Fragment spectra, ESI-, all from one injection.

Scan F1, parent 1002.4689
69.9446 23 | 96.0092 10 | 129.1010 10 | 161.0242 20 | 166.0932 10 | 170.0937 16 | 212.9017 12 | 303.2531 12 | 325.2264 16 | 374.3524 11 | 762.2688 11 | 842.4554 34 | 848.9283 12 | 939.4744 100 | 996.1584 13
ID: By mass alone: 170.0937 C7H12N3O2-, 96.0092 C4H2NO2-. No formula scored well. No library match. Energy setting: 27.5.

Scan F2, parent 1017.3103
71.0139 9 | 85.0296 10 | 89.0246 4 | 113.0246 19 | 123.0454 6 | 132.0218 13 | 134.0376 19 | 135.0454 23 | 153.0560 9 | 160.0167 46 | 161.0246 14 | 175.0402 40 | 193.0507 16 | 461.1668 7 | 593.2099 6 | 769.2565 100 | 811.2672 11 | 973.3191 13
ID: Ion C44H57O27-, likely [M-H]- of C44H58O27; structure open. Likely class: Organooxygen compounds. Confidence 0.74. Energy setting: 27.5.
Peaks:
  m/z 973.3191 C43H57O25- (loss of CO2)
  m/z 811.2672 C37H47O20-
  m/z 769.2565 C35H45O19-
  m/z 593.2099 C25H37O16-
  m/z 461.1668 C20H29O12-
  m/z 193.0507 C10H9O4-
  m/z 175.0402 C10H7O3-
  m/z 161.0246 C9H5O3-
  m/z 153.0560 C8H9O3-
  m/z 135.0454 C8H7O2-
  m/z 134.0376 C8H6O2-•
  m/z 123.0454 C7H7O2-
  m/z 113.0246 C5H5O3-
  m/z 85.0296 C4H5O2-
  m/z 71.0139 C3H3O2-

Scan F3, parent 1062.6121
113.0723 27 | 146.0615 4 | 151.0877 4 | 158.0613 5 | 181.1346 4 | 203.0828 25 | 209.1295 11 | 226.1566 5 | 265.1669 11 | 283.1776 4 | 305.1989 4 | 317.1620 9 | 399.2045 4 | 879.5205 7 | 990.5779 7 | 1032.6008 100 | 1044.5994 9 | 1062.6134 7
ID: Tentative composition C52H80N13O11-. Confidence 0.60. Energy setting: 27.5.
Peaks:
  m/z 1062.6134 precursor
  m/z 1044.5994 C52H78N13O10- (loss of H2O)
  m/z 1032.6008 C51H78N13O10- (loss of CH2O)
  m/z 990.5779 C50H76N11O10- (loss of C2H4N2O)
  m/z 879.5205 C43H67N12O8-
  m/z 226.1566 C11H20N3O2-
  m/z 209.1295 C11H17N2O2-
  m/z 203.0828 C11H11N2O2-
  m/z 181.1346 C10H17N2O-
  m/z 158.0613 C10H8NO-
  m/z 113.0723 C5H9N2O-

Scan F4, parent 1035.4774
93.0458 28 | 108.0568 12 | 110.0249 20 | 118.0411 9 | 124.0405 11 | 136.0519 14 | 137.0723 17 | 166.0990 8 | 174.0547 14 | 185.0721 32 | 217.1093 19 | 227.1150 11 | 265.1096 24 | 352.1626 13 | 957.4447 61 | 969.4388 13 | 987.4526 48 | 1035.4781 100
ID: By mass alone: 166.0990 C8H12N3O-, 137.0723 C7H9N2O-, 124.0405 C6H6NO2-, 118.0411 C6H4N3-, 110.0249 C5H4NO2-, 108.0568 C5H6N3-, 93.0458 C5H5N2-. No formula scored well. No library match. Energy setting: 27.5.

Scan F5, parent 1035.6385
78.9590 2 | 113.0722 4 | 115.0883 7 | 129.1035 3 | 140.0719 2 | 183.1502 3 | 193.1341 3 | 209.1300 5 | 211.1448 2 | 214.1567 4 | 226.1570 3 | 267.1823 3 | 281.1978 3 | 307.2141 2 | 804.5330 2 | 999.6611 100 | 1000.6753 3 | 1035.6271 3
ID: Losses from the precursor: HCl to 999.6611. By mass alone: 115.0883 C5H11N2O-. No formula scored well. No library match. Energy setting: 27.5.

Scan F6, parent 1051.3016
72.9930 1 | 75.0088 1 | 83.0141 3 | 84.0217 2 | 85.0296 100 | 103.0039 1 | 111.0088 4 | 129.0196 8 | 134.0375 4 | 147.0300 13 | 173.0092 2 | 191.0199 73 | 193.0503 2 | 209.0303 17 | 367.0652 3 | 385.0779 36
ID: By mass alone: 147.0300 C5H7O5-, 129.0196 C5H5O4-, 85.0296 C4H5O2-. No formula scored well. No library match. Energy setting: 27.5.

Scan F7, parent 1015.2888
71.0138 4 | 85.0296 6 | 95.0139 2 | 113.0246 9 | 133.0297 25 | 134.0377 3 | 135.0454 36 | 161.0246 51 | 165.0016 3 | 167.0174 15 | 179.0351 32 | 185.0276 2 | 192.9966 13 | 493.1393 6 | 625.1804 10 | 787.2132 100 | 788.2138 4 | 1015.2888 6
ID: Tentative composition C51H51O22-. Confidence 0.85. Energy setting: 27.5.
Peaks:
  m/z 1015.2888 precursor
  m/z 625.1804 C28H33O16-
  m/z 179.0351 C9H7O4-
  m/z 161.0246 C9H5O3-
  m/z 135.0454 C8H7O2-
  m/z 133.0297 C8H5O2-
  m/z 113.0246 C5H5O3-
  m/z 85.0296 C4H5O2-

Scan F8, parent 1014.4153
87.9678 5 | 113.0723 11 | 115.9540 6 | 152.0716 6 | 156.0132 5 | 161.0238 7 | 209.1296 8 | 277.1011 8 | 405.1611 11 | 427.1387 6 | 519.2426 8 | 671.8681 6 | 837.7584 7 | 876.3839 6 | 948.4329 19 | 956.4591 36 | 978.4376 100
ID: Losses from the precursor: HCl to 978.4376. By mass alone: 152.0716 C8H10NO2-, 113.0723 C5H9N2O-. No formula scored well. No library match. Energy setting: 27.5.

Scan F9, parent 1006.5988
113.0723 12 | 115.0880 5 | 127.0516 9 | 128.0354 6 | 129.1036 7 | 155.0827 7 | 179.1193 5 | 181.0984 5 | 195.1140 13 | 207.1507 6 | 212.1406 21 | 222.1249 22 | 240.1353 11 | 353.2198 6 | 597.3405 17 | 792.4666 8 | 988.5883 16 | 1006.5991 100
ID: Losses from the precursor: H2O to 988.5883. By mass alone: 155.0827 C7H11N2O2-, 129.1036 C6H13N2O-, 128.0354 C5H6NO3-, 127.0516 C5H7N2O2-, 115.0880 C5H11N2O-, 113.0723 C5H9N2O-. No formula scored well. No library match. Energy setting: 27.5.

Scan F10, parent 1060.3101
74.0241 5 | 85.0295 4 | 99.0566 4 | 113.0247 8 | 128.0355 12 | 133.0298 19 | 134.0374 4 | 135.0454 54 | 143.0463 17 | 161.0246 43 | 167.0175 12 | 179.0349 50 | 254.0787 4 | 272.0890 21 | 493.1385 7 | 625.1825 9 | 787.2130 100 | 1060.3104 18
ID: By mass alone: 143.0463 C5H7N2O3-, 128.0355 C5H6NO3-, 113.0247 C5H5O3-. No formula scored well. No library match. Energy setting: 27.5.

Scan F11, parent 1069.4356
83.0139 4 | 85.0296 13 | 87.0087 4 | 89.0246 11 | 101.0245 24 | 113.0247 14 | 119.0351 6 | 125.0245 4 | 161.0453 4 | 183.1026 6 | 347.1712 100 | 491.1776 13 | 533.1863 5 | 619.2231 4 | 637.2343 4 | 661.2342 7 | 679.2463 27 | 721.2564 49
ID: By mass alone: 119.0351 C4H7O4-, 113.0247 C5H5O3-, 101.0245 C4H5O3-, 89.0246 C3H5O3-, 85.0296 C4H5O2-. No formula scored well. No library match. Energy setting: 27.5.

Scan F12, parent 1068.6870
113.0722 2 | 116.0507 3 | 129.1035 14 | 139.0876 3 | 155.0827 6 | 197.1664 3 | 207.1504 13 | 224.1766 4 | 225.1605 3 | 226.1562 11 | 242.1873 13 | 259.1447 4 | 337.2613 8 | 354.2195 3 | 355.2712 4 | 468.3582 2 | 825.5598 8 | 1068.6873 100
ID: By mass alone: 155.0827 C7H11N2O2-, 139.0876 C7H11N2O-, 129.1035 C6H13N2O-, 116.0507 C8H6N-, 113.0722 C5H9N2O-. No formula scored well. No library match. Energy setting: 27.5.

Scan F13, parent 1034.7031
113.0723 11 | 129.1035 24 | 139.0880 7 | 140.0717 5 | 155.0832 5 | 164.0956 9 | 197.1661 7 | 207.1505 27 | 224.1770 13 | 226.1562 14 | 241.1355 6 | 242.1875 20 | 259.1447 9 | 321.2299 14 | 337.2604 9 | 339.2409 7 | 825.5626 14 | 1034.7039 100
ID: By mass alone: 155.0832 C7H11N2O2-, 140.0717 C7H10NO2-, 139.0880 C7H11N2O-, 129.1035 C6H13N2O-, 113.0723 C5H9N2O-. No formula scored well. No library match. Energy setting: 27.5.

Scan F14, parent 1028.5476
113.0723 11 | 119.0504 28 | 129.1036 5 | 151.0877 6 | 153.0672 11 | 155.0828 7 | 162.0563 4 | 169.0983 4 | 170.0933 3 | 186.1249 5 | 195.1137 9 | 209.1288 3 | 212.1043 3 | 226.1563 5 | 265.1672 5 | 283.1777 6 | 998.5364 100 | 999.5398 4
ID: Losses from the precursor: CH2O to 998.5364. By mass alone: 155.0828 C7H11N2O2-, 153.0672 C7H9N2O2-, 151.0877 C8H11N2O-, 113.0723 C5H9N2O-. No formula scored well. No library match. Energy setting: 27.5.

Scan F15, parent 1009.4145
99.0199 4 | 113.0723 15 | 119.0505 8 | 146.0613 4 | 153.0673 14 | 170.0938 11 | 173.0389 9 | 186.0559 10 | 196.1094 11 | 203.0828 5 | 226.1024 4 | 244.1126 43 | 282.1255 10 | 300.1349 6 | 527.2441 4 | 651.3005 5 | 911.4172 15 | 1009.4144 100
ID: By mass alone: 170.0938 C7H12N3O2-, 153.0673 C7H9N2O2-, 113.0723 C5H9N2O-, 99.0199 C3H3N2O2-. No formula scored well. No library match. Energy setting: 27.5.

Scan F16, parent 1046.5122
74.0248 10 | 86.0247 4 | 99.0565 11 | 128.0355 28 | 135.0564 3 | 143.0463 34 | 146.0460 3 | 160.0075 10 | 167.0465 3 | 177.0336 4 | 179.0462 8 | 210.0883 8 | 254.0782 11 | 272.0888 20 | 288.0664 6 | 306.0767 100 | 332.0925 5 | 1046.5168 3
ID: By mass alone: 143.0463 C5H7N2O3-, 128.0355 C5H6NO3-, 99.0565 C4H7N2O-, 74.0248 C2H4NO2-. No formula scored well. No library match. Energy setting: 27.5.

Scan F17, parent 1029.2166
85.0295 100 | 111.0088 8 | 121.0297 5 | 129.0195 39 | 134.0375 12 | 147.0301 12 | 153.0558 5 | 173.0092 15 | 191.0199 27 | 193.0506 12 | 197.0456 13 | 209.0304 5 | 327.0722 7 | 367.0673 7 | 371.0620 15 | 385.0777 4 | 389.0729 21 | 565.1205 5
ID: By mass alone: 153.0558 C8H9O3-, 147.0301 C5H7O5-, 129.0195 C5H5O4-, 111.0088 C5H3O3-, 85.0295 C4H5O2-. No formula scored well. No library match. Energy setting: 27.5.

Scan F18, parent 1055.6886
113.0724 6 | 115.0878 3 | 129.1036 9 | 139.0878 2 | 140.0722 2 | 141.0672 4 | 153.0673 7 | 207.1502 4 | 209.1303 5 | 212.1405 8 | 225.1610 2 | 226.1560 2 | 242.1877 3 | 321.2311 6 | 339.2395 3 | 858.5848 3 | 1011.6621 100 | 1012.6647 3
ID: By mass alone: 153.0673 C7H9N2O2-, 129.1036 C6H13N2O-, 113.0724 C5H9N2O-. No formula scored well. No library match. Energy setting: 27.5.

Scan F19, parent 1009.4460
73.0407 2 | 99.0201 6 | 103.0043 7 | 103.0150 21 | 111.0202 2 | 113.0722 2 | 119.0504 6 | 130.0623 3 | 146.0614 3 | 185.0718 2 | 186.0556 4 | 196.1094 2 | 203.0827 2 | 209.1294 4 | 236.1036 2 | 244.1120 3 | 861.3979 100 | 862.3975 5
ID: By mass alone: 103.0043 C3H3O4-, 99.0201 C3H3N2O2-. No formula scored well. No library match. Energy setting: 27.5.

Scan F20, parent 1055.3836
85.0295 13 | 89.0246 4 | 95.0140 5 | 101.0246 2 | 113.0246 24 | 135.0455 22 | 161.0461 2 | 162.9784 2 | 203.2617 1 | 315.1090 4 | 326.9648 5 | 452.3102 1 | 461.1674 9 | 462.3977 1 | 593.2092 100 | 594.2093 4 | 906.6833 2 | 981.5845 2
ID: By mass alone: 113.0246 C5H5O3-, 85.0295 C4H5O2-. Possible markers: 113.0246 (hexuronic acid or hexose fragment). No formula scored well. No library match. Energy setting: 27.5.

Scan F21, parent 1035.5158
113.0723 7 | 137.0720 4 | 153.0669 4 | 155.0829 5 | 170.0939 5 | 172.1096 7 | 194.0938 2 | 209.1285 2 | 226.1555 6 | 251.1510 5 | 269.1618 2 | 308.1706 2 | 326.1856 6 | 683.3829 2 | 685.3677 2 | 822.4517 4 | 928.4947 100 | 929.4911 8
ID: By mass alone: 172.1096 C7H14N3O2-, 113.0723 C5H9N2O-. No formula scored well. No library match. Energy setting: 27.5.

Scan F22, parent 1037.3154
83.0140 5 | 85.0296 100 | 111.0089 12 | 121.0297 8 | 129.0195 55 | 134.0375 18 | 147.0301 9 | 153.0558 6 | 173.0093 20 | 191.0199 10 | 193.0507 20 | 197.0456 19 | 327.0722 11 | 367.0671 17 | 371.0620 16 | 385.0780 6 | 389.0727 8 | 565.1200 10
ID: By mass alone: 173.0093 C6H5O6-, 153.0558 C8H9O3-, 147.0301 C5H7O5-, 129.0195 C5H5O4-, 111.0089 C5H3O3-, 85.0296 C4H5O2-. No formula scored well. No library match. Energy setting: 27.5.

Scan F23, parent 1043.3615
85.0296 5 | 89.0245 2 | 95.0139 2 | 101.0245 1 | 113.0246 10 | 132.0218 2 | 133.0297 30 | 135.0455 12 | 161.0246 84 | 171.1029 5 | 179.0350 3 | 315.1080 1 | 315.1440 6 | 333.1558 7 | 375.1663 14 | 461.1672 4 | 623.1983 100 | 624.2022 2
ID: Tentative composition C47H63O26-. Confidence 0.81. Energy setting: 27.5.
Peaks:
  m/z 623.1983 C29H35O15-
  m/z 461.1672 C20H29O12-
  m/z 375.1663 C17H27O9-
  m/z 333.1558 C15H25O8-
  m/z 171.1029 C9H15O3-
  m/z 161.0246 C9H5O3-
  m/z 135.0455 C8H7O2-
  m/z 133.0297 C8H5O2-
  m/z 113.0246 C5H5O3-
  m/z 85.0296 C4H5O2-

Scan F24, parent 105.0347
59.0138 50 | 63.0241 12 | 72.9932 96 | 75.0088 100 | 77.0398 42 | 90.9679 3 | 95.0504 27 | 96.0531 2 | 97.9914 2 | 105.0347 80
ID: Ion C7H5O-, likely [M-H]- of C7H6O; structure open. Energy setting: 27.5.

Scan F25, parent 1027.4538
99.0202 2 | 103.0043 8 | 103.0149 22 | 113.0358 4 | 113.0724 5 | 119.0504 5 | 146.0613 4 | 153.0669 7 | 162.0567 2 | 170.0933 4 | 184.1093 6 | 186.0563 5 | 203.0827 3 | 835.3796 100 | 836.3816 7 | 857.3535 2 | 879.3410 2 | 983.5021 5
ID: By mass alone: 153.0669 C7H9N2O2-, 103.0043 C3H3O4-. No formula scored well. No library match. Energy setting: 27.5.

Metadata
Study organism: Leonurus japonicus
MS platform: Q Exactive
Project: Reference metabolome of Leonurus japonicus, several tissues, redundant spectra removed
